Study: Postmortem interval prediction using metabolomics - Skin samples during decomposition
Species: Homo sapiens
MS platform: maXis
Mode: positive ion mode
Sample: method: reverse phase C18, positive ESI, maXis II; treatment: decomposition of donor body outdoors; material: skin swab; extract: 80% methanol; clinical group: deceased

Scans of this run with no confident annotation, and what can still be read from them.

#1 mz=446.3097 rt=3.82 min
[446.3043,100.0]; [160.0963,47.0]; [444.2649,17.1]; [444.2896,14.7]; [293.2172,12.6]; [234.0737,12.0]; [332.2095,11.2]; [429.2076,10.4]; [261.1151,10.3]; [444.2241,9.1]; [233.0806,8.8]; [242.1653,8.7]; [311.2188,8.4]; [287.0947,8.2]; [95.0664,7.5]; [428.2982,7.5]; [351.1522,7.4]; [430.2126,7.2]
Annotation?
Neutral losses: H2O to 428.2982. Formula: undetermined. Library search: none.

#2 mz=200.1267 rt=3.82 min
[113.0967,100.0] C7H13O+ (C3H5NO2 lost); [95.0852,47.1] C7H11+; [114.1034,21.8]; [113.0781,20.0]; [159.0979,18.8]; [181.1216,15.6]; [181.0852,12.7]; [192.0766,12.5]; [141.0752,10.6]; [99.0462,10.3]; [164.1450,10.3]; [100.0372,9.4]; [178.9899,9.4]; [137.9606,8.2]; [158.1178,7.9] C8H16NO2+ (C2H2O lost); [141.0571,7.8]; [115.0676,7.6]; [91.0567,7.5]
What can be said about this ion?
Ion formula probably C10H18NO3+.

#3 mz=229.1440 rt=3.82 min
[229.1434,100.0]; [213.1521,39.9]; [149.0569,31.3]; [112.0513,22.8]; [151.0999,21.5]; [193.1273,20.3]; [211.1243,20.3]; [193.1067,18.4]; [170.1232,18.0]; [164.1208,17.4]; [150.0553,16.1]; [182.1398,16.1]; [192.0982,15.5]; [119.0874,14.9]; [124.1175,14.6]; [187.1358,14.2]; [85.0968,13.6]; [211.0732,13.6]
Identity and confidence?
Ion formula probably C12H21O4+. A better scan would help confirm this. Some main peaks are unassigned, so the spectrum may be mixed.
